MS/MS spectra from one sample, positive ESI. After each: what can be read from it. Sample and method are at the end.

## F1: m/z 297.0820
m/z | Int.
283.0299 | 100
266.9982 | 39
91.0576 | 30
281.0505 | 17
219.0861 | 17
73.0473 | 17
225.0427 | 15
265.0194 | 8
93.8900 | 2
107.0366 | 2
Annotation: Probably not a sample metabolite as such: iron adduct ion, FeC10H25O4S+. Estimated probability 0.68. tR 103 s.

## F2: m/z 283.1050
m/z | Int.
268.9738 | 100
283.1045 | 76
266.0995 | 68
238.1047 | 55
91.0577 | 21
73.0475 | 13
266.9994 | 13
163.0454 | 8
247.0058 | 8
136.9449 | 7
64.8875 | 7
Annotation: The ion is C14H16N2NaO3+. Another ion of the same compound would help confirm this. Much of the strong signal is not assigned to this ion. tR 88 s.

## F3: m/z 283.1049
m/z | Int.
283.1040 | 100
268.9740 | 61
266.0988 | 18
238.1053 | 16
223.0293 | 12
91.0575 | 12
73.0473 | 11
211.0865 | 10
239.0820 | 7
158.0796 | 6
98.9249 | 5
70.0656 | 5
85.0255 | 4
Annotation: The ion is C14H16N2NaO3+. Another ion of the same compound would help confirm this. Much of the strong signal is not assigned to this ion. tR 99 s.

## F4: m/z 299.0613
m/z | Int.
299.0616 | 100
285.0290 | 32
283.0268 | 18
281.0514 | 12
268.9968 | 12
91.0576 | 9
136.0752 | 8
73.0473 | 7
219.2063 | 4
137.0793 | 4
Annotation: Likely metal adduct ion. Estimated probability 0.52. tR 78 s.

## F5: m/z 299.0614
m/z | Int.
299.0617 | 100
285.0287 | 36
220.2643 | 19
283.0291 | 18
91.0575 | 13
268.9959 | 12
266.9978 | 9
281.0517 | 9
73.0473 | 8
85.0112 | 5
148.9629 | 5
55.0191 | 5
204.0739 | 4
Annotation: Likely metal adduct ion. Estimated probability 0.52. tR 88 s.

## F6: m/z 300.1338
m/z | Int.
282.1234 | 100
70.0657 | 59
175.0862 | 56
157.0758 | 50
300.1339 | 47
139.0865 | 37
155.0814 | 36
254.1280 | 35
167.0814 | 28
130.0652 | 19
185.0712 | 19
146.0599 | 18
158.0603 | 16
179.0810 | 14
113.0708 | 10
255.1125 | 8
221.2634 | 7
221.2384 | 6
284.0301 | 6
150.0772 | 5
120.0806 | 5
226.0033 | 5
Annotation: [M+H]+ of C16H17N3O3; a weak lead is O=C1C2CC3(O)c4ccccc4NC3N2C(=O)C2CCCN12 or something close to it. Class: Indoles and derivatives. Estimated probability 0.53. tR 88 s.
Peak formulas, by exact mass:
70.0657 C4H8N+
113.0708 C5H9N2O+
120.0806 C8H10N+
130.0652 C9H8N+
139.0865 C7H11N2O+
146.0599 C9H8NO+
155.0814 C7H11N2O2+
157.0758 C10H9N2+
158.0603 C10H8NO+
167.0814 C8H11N2O2+
175.0862 C10H11N2O+
179.0810 C9H11N2O2+
185.0712 C11H9N2O+
255.1125 C15H15N2O2+
282.1234 C16H16N3O2+
300.1339 C16H18N3O3+ (precursor)
Chance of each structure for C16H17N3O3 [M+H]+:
53% O=C1C2CC3(O)c4ccccc4NC3N2C(=O)C2CCCN12
47% not listed

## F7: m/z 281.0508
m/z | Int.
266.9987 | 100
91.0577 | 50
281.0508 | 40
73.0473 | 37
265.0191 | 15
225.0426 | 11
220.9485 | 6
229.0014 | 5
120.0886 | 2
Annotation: Likely siloxane background ion. Estimated probability 0.95. tR 92 s.

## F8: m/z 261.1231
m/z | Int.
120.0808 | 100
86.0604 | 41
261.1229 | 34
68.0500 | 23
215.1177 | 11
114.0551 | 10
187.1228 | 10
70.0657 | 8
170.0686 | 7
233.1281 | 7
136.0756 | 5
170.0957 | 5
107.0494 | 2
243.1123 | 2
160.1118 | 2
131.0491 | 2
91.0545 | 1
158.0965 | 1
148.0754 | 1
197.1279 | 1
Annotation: [M+H]+ of C14H16N2O3; probably cyclo(-L-Phe-D-6-Hyp), O=C1C(Cc2ccccc2)N=C(O)C2(O)CCCN12 or a near isomer. Estimated probability 0.73. tR 82 s.
Peak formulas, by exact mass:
68.0500 C4H6N+
70.0657 C4H8N+
86.0604 C4H8NO+
114.0551 C5H8NO2+
120.0808 C8H10N+
136.0756 C8H10NO+
170.0957 C12H12N+
187.1228 C12H15N2+
215.1177 C13H15N2O+
233.1281 C13H17N2O2+
261.1229 C14H17N2O3+ (precursor)
Chance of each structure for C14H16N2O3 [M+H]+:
30% cyclo(Phe-4-Hyp), O=C1C(Cc2ccccc2)N=C(O)C2CC(O)CN12
22% cyclo(-L-Phe-D-6-Hyp), O=C1C(Cc2ccccc2)N=C(O)C2(O)CCCN12
8% O=C1NC(Cc2ccccc2)C(=O)N2CCC(O)C12
6% 3S-hydroxylcyclo(S-Pro-S-Phe), O=C1NC(Cc2ccccc2)C(=O)N2C(O)CCC12
34% not listed

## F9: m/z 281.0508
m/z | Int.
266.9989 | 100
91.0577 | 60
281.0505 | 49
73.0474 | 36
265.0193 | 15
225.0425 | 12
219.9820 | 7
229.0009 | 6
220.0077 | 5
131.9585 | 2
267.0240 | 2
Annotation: Likely siloxane background ion. Estimated probability 0.95. tR 87 s.

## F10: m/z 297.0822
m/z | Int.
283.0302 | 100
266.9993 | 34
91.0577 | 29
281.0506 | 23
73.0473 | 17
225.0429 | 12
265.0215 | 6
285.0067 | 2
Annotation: Probably not a sample metabolite as such: iron adduct ion, FeC10H25O4S+. Estimated probability 0.68. tR 89 s.

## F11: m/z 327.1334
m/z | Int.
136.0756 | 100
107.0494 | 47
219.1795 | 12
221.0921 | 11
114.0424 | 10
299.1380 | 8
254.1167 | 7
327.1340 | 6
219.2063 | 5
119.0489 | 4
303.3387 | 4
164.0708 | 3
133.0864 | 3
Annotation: [M+H]+ of C18H18N2O4; probably O=C1NC(Cc2ccc(O)cc2)C(=O)NC1Cc1ccc(O)cc1 or a near isomer. Class: Carboxylic acids and derivatives. Estimated probability 0.77. tR 85 s.
Peak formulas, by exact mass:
107.0494 C7H7O+
119.0489 C8H7O+
136.0756 C8H10NO+
221.0921 C11H13N2O3+
327.1340 C18H19N2O4+ (precursor)
Chance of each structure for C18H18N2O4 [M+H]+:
77% O=C1NC(Cc2ccc(O)cc2)C(=O)NC1Cc1ccc(O)cc1
23% not listed

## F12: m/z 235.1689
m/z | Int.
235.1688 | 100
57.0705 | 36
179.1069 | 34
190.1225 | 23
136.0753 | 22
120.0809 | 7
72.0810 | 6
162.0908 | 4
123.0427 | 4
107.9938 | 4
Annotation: Neutral losses: C4H8 to 179.1069. Small ions: 72.0810 C4H10N+. tR 79 s.

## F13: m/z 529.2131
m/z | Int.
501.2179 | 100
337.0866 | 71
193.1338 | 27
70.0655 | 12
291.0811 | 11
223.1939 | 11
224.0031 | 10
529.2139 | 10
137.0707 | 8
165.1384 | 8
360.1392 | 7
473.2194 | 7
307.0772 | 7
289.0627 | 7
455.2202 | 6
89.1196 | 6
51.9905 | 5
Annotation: Neutral losses: CO to 501.2179. Small ions: 165.1384 C10H17N2+, 137.0707 C7H9N2O+, 70.0655 C4H8N+. tR 94 s.

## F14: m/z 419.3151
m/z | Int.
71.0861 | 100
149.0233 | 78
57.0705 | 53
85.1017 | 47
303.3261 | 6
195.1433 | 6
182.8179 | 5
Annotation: Likely formula C26H42O4 ([M+H]+, ion C26H43O4+). Estimated probability 0.97. tR 82 s.
Peak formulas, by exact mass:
57.0705 C4H9+
71.0861 C5H11+
85.1017 C6H13+
149.0233 C8H5O3+
Chance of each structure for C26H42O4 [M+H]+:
30% Diisononyl phthalate, CC(C)CCCCCCOC(=O)c1ccccc1C(=O)OCCCCCCC(C)C
5% Bis(3,5,5-trimethylhexyl) phthalate, CC(CCOC(=O)c1ccccc1C(=O)OCCC(C)CC(C)(C)C)CC(C)(C)C
3% bis(2,4-dimethylheptyl) benzene-1,2-dicarboxylate, CCCC(C)CC(C)COC(=O)c1ccccc1C(=O)OCC(C)CC(C)CCC
62% not listed

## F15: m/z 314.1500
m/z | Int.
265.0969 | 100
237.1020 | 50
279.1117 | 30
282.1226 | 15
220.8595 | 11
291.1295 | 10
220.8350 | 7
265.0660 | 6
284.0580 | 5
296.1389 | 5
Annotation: Ion formula probably C17H20N3O3+. Estimated probability 0.73. tR 90 s.
Peak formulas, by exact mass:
237.1020 C15H13N2O+
265.0969 C16H13N2O2+
296.1389 C17H18N3O2+

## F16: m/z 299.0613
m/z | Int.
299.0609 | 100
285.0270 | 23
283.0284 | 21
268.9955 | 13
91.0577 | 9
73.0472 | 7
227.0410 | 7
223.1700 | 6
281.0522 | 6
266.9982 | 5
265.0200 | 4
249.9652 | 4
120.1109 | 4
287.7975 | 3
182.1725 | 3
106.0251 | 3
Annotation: Likely metal adduct ion. Estimated probability 0.52. tR 83 s.

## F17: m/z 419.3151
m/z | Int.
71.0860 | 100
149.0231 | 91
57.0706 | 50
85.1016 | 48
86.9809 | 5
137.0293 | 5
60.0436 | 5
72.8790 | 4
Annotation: Likely formula C26H42O4 ([M+H]+, ion C26H43O4+). Estimated probability 0.98. tR 88 s.
Peak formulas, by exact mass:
57.0706 C4H9+
71.0860 C5H11+
85.1016 C6H13+
149.0231 C8H5O3+
Chance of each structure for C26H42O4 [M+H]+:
30% Diisononyl phthalate, CC(C)CCCCCCOC(=O)c1ccccc1C(=O)OCCCCCCC(C)C
5% Bis(3,5,5-trimethylhexyl) phthalate, CC(CCOC(=O)c1ccccc1C(=O)OCCC(C)CC(C)(C)C)CC(C)(C)C
3% bis(2,4-dimethylheptyl) benzene-1,2-dicarboxylate, CCCC(C)CC(C)COC(=O)c1ccccc1C(=O)OCC(C)CC(C)CCC
62% not listed

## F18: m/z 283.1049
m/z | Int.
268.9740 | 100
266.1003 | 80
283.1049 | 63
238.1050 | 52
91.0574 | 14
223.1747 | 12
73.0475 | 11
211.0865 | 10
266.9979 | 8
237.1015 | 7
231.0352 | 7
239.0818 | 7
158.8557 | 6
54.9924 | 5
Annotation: The ion is C14H16N2NaO3+. Another ion of the same compound would help confirm this. Much of the strong signal is not assigned to this ion. tR 94 s.

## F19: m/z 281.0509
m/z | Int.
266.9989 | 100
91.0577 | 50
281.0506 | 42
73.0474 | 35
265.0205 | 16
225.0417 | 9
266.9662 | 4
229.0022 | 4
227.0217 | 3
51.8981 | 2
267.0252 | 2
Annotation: Likely siloxane background ion. Estimated probability 0.95. tR 77 s.

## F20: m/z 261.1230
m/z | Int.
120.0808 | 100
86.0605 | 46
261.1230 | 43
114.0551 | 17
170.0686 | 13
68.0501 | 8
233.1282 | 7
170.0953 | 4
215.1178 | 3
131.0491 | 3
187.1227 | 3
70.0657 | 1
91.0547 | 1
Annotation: Likely cyclo(Phe-4-Hyp), O=C1C(Cc2ccccc2)N=C(O)C2CC(O)CN12 (C14H16N2O3, [M+H]+). Estimated probability 0.73. tR 93 s.
Peak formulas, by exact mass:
68.0501 C4H6N+
86.0605 C4H8NO+
114.0551 C5H8NO2+
120.0808 C8H10N+ phenylalanine immonium
170.0686 C7H10N2O3+•
233.1282 C13H17N2O2+
261.1230 C14H17N2O3+ (precursor)
Chance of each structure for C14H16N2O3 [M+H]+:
73% cyclo(Phe-4-Hyp), O=C1C(Cc2ccccc2)N=C(O)C2CC(O)CN12
10% cyclo(-L-Phe-D-6-Hyp), O=C1C(Cc2ccccc2)N=C(O)C2(O)CCCN12
17% not listed

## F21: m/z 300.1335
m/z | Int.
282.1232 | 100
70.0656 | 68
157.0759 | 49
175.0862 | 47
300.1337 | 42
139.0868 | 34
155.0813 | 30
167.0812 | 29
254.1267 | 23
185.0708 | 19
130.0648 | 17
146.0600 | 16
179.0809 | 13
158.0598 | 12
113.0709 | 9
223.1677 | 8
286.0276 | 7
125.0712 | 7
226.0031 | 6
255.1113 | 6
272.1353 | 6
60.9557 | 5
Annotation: [M+H]+ of C16H17N3O3; a weak lead is O=C1C2CC3(O)c4ccccc4NC3N2C(=O)C2CCCN12 or something close to it. Class: Indoles and derivatives. Estimated probability 0.53. tR 94 s.
Peak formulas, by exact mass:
70.0656 C4H8N+
113.0709 C5H9N2O+
125.0712 C6H9N2O+
130.0648 C9H8N+
139.0868 C7H11N2O+
146.0600 C9H8NO+
155.0813 C7H11N2O2+
157.0759 C10H9N2+
158.0598 C10H8NO+
167.0812 C8H11N2O2+
175.0862 C10H11N2O+
179.0809 C9H11N2O2+
185.0708 C11H9N2O+
282.1232 C16H16N3O2+
300.1337 C16H18N3O3+ (precursor)
Chance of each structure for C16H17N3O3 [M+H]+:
53% O=C1C2CC3(O)c4ccccc4NC3N2C(=O)C2CCCN12
47% not listed

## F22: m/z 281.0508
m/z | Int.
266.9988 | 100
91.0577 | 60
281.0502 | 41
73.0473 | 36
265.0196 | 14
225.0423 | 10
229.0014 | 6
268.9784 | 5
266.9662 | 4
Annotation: Likely siloxane background ion. Estimated probability 0.95. tR 82 s.

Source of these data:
Source: Pseudomonas donghuensis
Mass spectrometer: Q Exactive HF
Study design: Non-targeted metabolomics compares Pseudomonas donghuensis SVBP6 wild type with a mutant strain, sampled at different growth phases, to find a fungistatic metabolite. Medium-only controls and blanks are included.
Strain: SVBP6
Title: Pseudomonas donghuensis - fungistatic metabolite - Kinetic profile
MassIVE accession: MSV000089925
